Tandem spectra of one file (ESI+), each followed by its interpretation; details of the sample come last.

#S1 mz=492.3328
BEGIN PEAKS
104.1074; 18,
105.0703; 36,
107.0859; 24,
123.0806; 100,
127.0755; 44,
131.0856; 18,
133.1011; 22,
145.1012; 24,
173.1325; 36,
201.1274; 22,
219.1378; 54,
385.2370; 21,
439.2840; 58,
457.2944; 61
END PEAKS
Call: Small ions: 173.1325 C13H17+, 127.0755 C7H11O2+, 107.0859 C8H11+, 105.0703 C8H9+, 104.1074 C5H14NO+. Often a marker: 104.1074 (choline); isomers are possible. Candidate ion formulas, none certain: C28H46NO6+, score 0.37. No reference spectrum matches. Retention 10.6 min.

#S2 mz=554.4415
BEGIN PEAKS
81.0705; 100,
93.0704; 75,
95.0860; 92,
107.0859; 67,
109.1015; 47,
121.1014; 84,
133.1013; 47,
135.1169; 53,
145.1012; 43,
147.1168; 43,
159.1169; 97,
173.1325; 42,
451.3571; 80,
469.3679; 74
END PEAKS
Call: Best ion formula, uncertain: C32H60NO6+. The call may need more than this one scan. (p = 0.63). Retention 10.7 min.
Fragment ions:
- 81.0705: C6H9+
- 93.0704: C7H9+
- 95.0860: C7H11+
- 107.0859: C8H11+
- 109.1015: C8H13+
- 135.1169: C10H15+
- 147.1168: C11H15+
- 159.1169: C12H15+
- 173.1325: C13H17+
- 451.3571: C31H47O2+ (CH13NO4 lost)
- 469.3679: C31H49O3+ (CH11NO3 lost)

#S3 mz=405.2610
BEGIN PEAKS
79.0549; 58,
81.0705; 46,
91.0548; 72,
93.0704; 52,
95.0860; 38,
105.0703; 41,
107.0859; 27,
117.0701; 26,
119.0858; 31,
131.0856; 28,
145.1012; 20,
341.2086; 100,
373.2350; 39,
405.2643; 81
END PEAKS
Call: Neutral losses: CH4O to 373.2350. Small ions: 119.0858 C9H11+, 117.0701 C9H9+, 107.0859 C8H11+, 105.0703 C8H9+, 95.0860 C7H11+, 93.0704 C7H9+, 91.0548 C7H7+, 81.0705 C6H9+. Often a marker: 91.0548 (benzyl or tropylium); isomers are possible. Formula: undetermined. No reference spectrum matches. Retention 10.7 min.

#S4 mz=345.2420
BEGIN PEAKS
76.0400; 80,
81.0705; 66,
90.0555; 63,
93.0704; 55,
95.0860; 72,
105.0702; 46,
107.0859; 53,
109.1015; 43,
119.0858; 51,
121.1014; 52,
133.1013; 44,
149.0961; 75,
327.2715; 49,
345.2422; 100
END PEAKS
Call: The ion is C22H33O3+. (p = 1.00). Retention 10.8 min.
Fragment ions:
- 81.0705: C6H9+
- 93.0704: C7H9+
- 95.0860: C7H11+
- 105.0702: C8H9+
- 107.0859: C8H11+
- 109.1015: C8H13+
- 119.0858: C9H11+
- 149.0961: C10H13O+ (C12H20O2 lost)
- 345.2422: C22H33O3+ (precursor)

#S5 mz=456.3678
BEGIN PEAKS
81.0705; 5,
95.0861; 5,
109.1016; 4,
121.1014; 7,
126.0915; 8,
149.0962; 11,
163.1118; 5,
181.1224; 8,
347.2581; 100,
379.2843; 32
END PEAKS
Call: The ion is C26H50NO5+. A better scan would help confirm this. Some main peaks are unassigned, so the spectrum may be mixed. Retention 10.9 min.

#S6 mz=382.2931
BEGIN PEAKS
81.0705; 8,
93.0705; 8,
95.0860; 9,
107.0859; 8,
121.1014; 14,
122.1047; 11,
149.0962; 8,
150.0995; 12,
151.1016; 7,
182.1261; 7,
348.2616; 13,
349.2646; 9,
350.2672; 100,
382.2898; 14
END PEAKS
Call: Neutral losses: CH4O to 350.2672. Small ions: 149.0962 C10H13O+, 107.0859 C8H11+, 95.0860 C7H11+, 93.0705 C7H9+, 81.0705 C6H9+. Formula: undetermined. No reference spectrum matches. Retention 10.9 min.

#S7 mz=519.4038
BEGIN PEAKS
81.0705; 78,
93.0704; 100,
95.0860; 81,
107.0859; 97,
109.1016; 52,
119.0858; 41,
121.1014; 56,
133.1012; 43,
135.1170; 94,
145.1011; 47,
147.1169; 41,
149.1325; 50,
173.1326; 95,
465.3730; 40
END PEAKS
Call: C32H55O5+; most likely C32H54O5 as [M+H]+. No structure assigned. (p = 0.86). Retention 10.9 min.
Fragment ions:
- 81.0705: C6H9+
- 93.0704: C7H9+
- 95.0860: C7H11+
- 107.0859: C8H11+
- 109.1016: C8H13+
- 119.0858: C9H11+
- 135.1170: C10H15+
- 147.1169: C11H15+
- 149.1325: C11H17+
- 173.1326: C13H17+
- 465.3730: C32H49O2+ (3 H2O lost)

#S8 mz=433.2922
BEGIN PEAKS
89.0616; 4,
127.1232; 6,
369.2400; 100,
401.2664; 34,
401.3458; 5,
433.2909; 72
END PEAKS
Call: C24H42NaO5+; most likely C24H42O5 as [M+Na]+. No structure assigned. This ion alone may not settle the call. (p = 0.77). Retention 11.0 min.
Fragment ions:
- 401.2664: C23H38NaO4+ (CH4O lost)
- 433.2909: C24H42NaO5+ (precursor)

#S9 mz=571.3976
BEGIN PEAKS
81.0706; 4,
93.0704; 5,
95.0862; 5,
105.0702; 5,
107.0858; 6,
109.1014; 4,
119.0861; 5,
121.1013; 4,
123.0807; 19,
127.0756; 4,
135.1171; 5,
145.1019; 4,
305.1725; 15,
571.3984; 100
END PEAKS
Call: Small ions: 135.1171 C10H15+, 127.0756 C7H11O2+, 119.0861 C9H11+, 109.1014 C8H13+, 107.0858 C8H11+, 105.0702 C8H9+, 93.0704 C7H9+. Formula: undetermined. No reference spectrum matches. Retention 11.0 min.

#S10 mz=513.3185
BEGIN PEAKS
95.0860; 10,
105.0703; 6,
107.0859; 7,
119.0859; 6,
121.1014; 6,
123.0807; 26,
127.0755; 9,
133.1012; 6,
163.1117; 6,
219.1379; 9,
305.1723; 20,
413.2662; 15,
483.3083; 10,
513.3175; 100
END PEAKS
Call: Best ion formula, uncertain: C29H46NaO6+. (p = 0.76). Retention 11.0 min.
Fragment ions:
- 95.0860: C7H11+
- 105.0703: C8H9+
- 107.0859: C8H11+
- 119.0859: C9H11+
- 127.0755: C7H11O2+
- 163.1117: C11H15O+
- 219.1379: C14H19O2+
- 305.1723: C16H26NaO4+
- 413.2662: C24H38NaO4+ (C5H8O2 lost)
- 483.3083: C28H44NaO5+ (CH2O lost)
- 513.3175: C29H46NaO6+ (precursor)

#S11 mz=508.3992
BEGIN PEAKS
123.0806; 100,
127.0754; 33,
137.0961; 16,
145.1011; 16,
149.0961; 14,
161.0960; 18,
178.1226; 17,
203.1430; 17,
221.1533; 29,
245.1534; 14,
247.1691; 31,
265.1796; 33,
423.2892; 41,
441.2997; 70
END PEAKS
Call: Best ion formula, uncertain: C30H54NO5+. (p = 0.76). Retention 11.1 min.
Fragment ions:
- 127.0754: C7H11O2+
- 137.0961: C9H13O+
- 149.0961: C10H13O+
- 161.0960: C11H13O+
- 178.1226: C11H16NO+
- 203.1430: C14H19O+
- 221.1533: C14H21O2+
- 245.1534: C16H21O2+
- 247.1691: C16H23O2+
- 265.1796: C16H25O3+

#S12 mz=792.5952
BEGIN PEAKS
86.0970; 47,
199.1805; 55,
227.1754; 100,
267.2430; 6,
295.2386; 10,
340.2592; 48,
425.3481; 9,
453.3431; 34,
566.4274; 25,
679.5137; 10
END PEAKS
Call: Best ion formula, uncertain: C42H78N7O7+. (p = 0.61). Retention 11.1 min.
Fragment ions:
- 86.0970: C5H12N+
- 199.1805: C11H23N2O+
- 227.1754: C12H23N2O2+
- 267.2430: C16H31N2O+
- 295.2386: C17H31N2O2+
- 340.2592: C18H34N3O3+
- 566.4274: C30H56N5O5+
- 679.5137: C36H67N6O6+ (C6H11NO lost)
Structure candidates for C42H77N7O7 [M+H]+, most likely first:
- 14% CC(C)CC1NC(=O)C(CC(C)C)NC(=O)C(CC(C)C)NC(=O)C(CC(C)C)NC(=O)C(CC(C)C)NC(=O)C(CC(C)C)NC(=O)C(CC(C)C)NC1=O (in silico)
- 86% something else

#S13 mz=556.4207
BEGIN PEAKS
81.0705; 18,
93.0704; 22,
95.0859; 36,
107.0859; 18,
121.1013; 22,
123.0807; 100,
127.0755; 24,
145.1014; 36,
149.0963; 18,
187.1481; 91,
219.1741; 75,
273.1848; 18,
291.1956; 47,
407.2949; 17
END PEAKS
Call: C31H58NO7+; most likely C31H54O7 as [M+NH4]+. No structure assigned. (p = 0.78). Retention 11.2 min.
Fragment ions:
- 81.0705: C6H9+
- 93.0704: C7H9+
- 95.0859: C7H11+
- 107.0859: C8H11+
- 127.0755: C7H11O2+
- 149.0963: C10H13O+
- 187.1481: C14H19+
- 219.1741: C15H23O+
- 273.1848: C18H25O2+
- 291.1956: C18H27O3+

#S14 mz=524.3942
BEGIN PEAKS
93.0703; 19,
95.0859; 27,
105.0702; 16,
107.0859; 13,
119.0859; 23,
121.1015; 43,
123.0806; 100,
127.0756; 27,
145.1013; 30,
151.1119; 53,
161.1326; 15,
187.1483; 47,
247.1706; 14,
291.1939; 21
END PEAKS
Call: C30H54NO6+; most likely C30H50O6 as [M+NH4]+. No structure assigned. (p = 0.85). Retention 11.2 min.
Fragment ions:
- 93.0703: C7H9+
- 95.0859: C7H11+
- 105.0702: C8H9+
- 107.0859: C8H11+
- 119.0859: C9H11+
- 127.0756: C7H11O2+
- 151.1119: C10H15O+
- 161.1326: C12H17+
- 187.1483: C14H19+

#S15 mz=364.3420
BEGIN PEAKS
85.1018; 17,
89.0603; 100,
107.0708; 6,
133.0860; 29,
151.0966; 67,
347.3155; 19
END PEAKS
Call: Tentatively 2-[2-(2-tetradecoxyethoxy)ethoxy]ethanol, CCCCCCCCCCCCCCOCCOCCOCCO or a related isomer (C20H42O4, [M+NH4]+). Class: Organooxygen compounds. (p = 0.61). Retention 11.3 min.
Fragment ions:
- 85.1018: C6H13+
- 107.0708: C4H11O3+
- 151.0966: C6H15O4+
- 347.3155: C20H43O4+ (NH3 lost)
Structure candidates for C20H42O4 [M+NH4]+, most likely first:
- 61% 2-[2-(2-tetradecoxyethoxy)ethoxy]ethanol, CCCCCCCCCCCCCCOCCOCCOCCO
- 39% something else

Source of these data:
Source given for the study: environmental samples
MS platform: Q Exactive
Sample: material: seawater dissolved organic matter; setting: sea foam; extract: PPL solid-phase extraction; method: positive mode
Title: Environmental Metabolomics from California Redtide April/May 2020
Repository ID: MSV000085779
